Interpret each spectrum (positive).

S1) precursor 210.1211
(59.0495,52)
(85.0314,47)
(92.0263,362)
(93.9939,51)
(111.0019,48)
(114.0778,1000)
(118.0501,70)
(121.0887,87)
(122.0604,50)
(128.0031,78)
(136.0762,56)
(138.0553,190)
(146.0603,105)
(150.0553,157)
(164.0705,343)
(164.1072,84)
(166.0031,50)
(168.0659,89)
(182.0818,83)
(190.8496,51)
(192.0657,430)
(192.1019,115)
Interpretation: Small ions: 59.0495 C3H7O+. RT = 4.3 min

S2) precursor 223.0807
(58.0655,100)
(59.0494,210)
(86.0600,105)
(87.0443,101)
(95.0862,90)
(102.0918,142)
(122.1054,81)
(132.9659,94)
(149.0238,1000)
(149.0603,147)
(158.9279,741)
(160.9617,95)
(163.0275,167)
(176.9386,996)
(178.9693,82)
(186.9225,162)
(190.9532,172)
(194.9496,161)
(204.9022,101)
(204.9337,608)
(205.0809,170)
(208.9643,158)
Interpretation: Likely inorganic or metal-containing ion. RT = 4.4 min

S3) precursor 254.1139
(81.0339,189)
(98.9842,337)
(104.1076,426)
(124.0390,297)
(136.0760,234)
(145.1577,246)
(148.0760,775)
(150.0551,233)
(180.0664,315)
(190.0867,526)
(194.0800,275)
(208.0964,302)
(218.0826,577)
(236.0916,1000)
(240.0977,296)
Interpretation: Small ions: 150.0551 C8H8NO2+, 136.0760 C8H10NO+, 104.1076 C5H14NO+, 81.0339 C5H5O+. RT = 4.1 min

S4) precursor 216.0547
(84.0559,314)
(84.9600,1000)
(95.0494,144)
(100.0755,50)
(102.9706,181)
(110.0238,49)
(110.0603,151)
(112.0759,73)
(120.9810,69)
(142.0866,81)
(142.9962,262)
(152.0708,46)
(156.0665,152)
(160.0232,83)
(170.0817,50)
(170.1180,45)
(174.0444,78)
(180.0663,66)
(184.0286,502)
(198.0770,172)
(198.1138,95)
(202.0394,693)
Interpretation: Neutral losses: CH4O to 184.0286. Small ions: 142.0866 C7H12NO2+, 112.0759 C6H10NO+, 110.0603 C6H8NO+, 95.0494 C6H7O+, 84.0559 C3H6N3+. RT = 4.4 min

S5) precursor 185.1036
(84.9599,362)
(88.9529,152)
(100.0756,65) "C5H10NO+"
(101.0713,319) "C4H9N2O+"
(102.9704,68)
(110.0602,68) "C6H8NO+"
(111.0447,132)
(113.0712,1000) "C5H9N2O+"
(121.0762,72)
(125.0712,223) "C6H9N2O+"
(126.0776,64)
(128.0708,451) "C6H10NO2+"
(139.0868,224)
(140.0709,57)
(140.0818,60) "C6H10N3O+"
(149.0598,71)
(149.0711,54)
(155.0820,142)
(156.9749,55)
(157.0973,97)
(167.0818,480)
(168.0780,85) "C7H10N3O2+"
Interpretation: Tentative composition C7H13N4O2+. This spectrum alone may not be enough to confirm it. RT = 4.1 min

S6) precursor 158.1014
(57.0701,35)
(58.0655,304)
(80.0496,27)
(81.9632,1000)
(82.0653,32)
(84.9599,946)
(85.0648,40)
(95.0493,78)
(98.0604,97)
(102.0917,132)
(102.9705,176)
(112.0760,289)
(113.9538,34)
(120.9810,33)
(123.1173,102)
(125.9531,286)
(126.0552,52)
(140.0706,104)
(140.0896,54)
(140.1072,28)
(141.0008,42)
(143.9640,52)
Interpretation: Small ions: 58.0655 C3H8N+. RT = 4.5 min

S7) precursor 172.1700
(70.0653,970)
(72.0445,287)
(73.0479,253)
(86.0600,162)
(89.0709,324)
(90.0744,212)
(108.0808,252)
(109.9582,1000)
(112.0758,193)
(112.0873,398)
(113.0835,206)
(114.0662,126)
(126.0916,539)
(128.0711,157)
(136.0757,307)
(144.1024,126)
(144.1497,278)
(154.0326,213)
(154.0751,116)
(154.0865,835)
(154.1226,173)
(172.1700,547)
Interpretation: C10H22NO+; most likely C10H21NO as [M+H]+. No structure assigned. RT = 4.5 min

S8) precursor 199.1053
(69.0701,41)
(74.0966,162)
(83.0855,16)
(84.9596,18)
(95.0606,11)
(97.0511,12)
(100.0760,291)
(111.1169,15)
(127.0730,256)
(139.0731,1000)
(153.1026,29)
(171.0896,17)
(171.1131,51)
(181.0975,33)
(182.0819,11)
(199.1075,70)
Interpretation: Small ions: 100.0760 C5H10NO+, 74.0966 C4H12N+. RT = 4.3 min

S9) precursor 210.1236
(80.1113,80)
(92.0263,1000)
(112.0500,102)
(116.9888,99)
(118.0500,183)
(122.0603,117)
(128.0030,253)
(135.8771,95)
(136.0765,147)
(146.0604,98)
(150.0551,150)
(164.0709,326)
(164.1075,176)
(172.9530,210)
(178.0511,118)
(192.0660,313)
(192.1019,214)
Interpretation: Small ions: 164.1075 C10H14NO+, 150.0551 C8H8NO2+, 136.0765 C8H10NO+, 122.0603 C7H8NO+. RT = 4.0 min

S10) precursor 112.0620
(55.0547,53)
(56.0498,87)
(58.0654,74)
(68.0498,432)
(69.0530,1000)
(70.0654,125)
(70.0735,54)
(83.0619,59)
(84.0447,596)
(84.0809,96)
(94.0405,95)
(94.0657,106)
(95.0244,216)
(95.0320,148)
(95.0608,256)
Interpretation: C3H6N5+; most likely C3H5N5 as [M+H]+. No structure assigned. RT = 4.4 min

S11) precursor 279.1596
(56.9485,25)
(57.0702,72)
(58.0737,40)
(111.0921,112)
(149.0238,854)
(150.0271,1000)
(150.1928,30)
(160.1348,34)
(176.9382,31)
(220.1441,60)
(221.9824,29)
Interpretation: Composition C16H23O4+; not identified further. Much of the strong signal is not assigned to this ion. RT = 4.2 min

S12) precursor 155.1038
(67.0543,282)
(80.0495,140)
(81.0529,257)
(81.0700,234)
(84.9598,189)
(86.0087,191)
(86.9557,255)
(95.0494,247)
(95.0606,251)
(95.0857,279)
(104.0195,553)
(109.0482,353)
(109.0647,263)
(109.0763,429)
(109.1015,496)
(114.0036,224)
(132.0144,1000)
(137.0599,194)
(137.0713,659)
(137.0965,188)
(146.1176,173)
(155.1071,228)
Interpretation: Small ions: 109.0763 C6H9N2+, 109.0647 C7H9O+, 95.0606 C5H7N2+, 95.0494 C6H7O+, 81.0700 C6H9+, 80.0495 C5H6N+. RT = 4.0 min

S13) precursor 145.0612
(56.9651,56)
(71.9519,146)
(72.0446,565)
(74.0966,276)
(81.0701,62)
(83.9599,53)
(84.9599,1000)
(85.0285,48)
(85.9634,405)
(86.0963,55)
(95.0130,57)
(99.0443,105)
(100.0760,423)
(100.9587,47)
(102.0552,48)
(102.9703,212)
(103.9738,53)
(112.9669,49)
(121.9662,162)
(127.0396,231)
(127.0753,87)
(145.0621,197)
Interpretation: Small ions: 99.0443 C5H7O2+, 81.0701 C6H9+, 72.0446 C3H6NO+. RT = 4.0 min

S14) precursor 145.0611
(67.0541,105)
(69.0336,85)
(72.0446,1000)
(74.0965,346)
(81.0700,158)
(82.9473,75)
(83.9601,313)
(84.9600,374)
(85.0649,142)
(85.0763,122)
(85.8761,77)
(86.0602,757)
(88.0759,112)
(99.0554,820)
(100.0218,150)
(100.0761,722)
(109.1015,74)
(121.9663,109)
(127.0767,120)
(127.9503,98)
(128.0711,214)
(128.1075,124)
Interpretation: Tentative composition C5H9N2O3+. RT = 4.4 min

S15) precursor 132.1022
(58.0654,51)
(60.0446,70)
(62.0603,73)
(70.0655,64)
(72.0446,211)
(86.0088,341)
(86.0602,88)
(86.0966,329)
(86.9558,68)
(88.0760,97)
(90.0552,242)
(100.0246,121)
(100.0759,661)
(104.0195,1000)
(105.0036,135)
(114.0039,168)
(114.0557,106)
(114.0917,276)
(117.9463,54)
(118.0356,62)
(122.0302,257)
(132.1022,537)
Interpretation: C6H14NO2+; most likely C6H13NO2 as [M+H]+. No structure assigned. RT = 4.1 min

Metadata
MS platform: Q Exactive
Preparation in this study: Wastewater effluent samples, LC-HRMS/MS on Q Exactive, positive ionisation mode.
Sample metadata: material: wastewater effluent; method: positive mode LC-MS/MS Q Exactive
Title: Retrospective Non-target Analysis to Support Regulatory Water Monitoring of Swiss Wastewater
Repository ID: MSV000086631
